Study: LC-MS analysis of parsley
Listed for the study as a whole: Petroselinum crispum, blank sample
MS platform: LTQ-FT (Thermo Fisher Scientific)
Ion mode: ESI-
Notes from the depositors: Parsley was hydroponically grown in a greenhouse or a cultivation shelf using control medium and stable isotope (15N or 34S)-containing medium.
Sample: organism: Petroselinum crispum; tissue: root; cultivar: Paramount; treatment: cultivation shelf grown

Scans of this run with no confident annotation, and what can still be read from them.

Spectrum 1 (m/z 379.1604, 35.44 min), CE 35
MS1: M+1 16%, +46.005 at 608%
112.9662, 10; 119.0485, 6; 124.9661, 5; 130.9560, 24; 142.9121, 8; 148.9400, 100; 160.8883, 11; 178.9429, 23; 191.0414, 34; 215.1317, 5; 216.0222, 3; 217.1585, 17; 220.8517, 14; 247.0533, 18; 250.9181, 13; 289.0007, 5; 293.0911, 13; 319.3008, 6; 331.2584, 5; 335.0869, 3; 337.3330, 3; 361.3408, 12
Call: Ion formula probably C16H27O10-. Another ion of the same compound would help confirm this. Much of the strong signal is not assigned to this ion.

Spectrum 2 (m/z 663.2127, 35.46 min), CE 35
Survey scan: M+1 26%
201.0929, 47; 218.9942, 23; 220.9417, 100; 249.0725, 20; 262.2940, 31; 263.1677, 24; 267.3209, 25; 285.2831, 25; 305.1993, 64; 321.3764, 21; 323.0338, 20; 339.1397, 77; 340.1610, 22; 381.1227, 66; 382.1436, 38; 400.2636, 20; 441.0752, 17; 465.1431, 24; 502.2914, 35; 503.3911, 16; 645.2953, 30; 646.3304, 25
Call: Composition C28H39O18-; not identified further. This scan alone may not settle the call.

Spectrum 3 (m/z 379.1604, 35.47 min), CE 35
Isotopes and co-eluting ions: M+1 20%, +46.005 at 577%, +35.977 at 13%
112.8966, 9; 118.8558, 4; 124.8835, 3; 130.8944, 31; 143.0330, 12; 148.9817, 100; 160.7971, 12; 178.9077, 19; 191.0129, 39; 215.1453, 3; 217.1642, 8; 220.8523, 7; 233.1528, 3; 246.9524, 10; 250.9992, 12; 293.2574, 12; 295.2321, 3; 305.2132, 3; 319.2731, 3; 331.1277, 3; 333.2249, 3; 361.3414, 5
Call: Ion formula probably C16H27O10-. Another ion of the same compound would help confirm this. Much of the strong signal is not assigned to this ion.

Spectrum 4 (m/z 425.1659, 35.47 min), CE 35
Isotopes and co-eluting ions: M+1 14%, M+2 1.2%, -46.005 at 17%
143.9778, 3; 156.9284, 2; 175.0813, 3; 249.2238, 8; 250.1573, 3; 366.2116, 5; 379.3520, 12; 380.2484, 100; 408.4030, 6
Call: Ion formula probably C17H29O12-. This scan alone may not settle the call. Much of the strong signal is not assigned to this ion.

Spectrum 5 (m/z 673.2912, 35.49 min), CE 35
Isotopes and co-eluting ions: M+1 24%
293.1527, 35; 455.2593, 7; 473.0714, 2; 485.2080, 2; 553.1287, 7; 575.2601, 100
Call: Formula candidates: C32H51O11P2- 0.59. The first would be C32H52O11P2 as [M-H]-. Under C32H51O11P2-: main product ions: 455.2593 C31H35O3-, 293.1527 C13H26O5P-.

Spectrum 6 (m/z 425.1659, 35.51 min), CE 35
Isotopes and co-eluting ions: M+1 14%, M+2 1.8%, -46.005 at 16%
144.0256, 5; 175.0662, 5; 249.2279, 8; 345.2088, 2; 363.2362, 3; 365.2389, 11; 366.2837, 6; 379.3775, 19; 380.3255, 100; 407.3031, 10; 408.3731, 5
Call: Composition C17H29O12-; not identified further. Another ion of the same compound would help confirm this. Much of the strong signal is not assigned to this ion.

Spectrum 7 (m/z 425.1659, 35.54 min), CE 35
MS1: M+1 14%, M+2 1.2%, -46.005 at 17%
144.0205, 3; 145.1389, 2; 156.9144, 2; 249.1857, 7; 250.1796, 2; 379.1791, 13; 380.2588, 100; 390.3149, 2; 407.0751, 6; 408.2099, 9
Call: Composition C17H29O12-; not identified further. Another ion of the same compound would help confirm this. Much of the strong signal is not assigned to this ion.

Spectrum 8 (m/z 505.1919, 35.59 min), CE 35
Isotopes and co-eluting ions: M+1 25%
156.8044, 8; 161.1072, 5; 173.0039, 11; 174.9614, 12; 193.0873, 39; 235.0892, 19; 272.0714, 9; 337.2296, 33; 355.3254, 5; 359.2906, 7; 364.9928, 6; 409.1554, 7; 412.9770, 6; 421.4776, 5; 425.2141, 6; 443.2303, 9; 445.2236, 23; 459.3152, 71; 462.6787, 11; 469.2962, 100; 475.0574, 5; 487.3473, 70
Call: Ion formula probably C22H33O13-. This scan alone may not settle the call. Much of the strong signal is not assigned to this ion.

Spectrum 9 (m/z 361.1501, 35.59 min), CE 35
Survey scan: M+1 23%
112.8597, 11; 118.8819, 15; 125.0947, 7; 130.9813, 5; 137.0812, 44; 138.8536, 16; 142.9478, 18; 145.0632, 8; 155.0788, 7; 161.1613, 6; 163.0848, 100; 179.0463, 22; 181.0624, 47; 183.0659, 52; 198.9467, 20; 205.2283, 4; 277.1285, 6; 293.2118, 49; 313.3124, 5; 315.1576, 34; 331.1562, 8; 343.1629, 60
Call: Ion formula probably C16H25O9-. Another ion of the same compound would help confirm this. Much of the strong signal is not assigned to this ion.

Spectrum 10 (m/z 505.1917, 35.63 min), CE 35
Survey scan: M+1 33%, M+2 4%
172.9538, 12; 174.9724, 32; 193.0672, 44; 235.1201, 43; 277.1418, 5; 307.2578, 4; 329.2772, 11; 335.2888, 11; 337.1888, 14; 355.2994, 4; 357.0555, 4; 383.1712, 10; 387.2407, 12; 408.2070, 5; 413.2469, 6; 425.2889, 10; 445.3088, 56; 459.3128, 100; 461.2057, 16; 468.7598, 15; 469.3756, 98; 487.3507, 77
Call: Ion formula probably C22H33O13-. This scan alone may not settle the call. Much of the strong signal is not assigned to this ion.

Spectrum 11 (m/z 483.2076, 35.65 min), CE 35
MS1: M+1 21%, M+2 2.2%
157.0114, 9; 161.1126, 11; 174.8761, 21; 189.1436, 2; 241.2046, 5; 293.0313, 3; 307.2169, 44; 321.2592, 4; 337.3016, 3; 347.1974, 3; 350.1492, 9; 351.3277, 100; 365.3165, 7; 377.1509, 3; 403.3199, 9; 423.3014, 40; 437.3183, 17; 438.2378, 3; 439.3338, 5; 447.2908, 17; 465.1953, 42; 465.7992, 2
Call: Composition C20H35O13-; not identified further. This scan alone may not settle the call. Much of the strong signal is not assigned to this ion.

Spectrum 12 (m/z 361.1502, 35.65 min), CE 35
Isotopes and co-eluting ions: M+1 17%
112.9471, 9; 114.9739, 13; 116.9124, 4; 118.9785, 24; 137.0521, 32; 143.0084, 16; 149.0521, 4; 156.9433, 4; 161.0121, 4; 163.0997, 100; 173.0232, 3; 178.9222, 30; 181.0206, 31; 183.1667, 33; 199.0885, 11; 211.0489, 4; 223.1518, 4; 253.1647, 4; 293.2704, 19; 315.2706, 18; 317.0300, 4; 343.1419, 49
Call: Composition C16H25O9-; not identified further. Another ion of the same compound would help confirm this. Much of the strong signal is not assigned to this ion.

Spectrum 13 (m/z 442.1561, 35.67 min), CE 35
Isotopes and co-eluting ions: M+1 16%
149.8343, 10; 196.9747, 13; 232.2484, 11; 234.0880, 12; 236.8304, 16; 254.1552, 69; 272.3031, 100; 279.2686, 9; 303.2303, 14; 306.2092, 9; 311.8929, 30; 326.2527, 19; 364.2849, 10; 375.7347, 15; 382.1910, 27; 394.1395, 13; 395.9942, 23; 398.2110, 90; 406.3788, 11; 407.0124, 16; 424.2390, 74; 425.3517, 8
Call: Ion formula probably C16H28NO13-. Much of the strong signal is not assigned to this ion.

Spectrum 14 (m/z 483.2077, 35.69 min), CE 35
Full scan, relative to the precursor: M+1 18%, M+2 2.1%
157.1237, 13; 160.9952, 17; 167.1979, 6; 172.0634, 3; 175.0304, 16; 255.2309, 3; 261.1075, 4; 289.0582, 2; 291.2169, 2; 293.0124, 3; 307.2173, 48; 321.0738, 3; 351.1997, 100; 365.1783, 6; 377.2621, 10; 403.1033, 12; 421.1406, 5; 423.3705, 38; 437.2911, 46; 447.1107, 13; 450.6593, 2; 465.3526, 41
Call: Composition C20H35O13-; not identified further. This scan alone may not settle the call. Much of the strong signal is not assigned to this ion.

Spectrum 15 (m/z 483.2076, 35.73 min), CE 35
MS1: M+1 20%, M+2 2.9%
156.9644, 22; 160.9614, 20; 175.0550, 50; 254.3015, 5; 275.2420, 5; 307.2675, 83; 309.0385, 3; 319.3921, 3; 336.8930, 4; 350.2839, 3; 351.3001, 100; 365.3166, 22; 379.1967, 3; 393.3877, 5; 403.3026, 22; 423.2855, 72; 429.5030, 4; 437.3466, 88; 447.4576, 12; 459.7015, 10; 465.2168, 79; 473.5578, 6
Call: Composition C20H35O13-; not identified further. This scan alone may not settle the call. Much of the strong signal is not assigned to this ion.
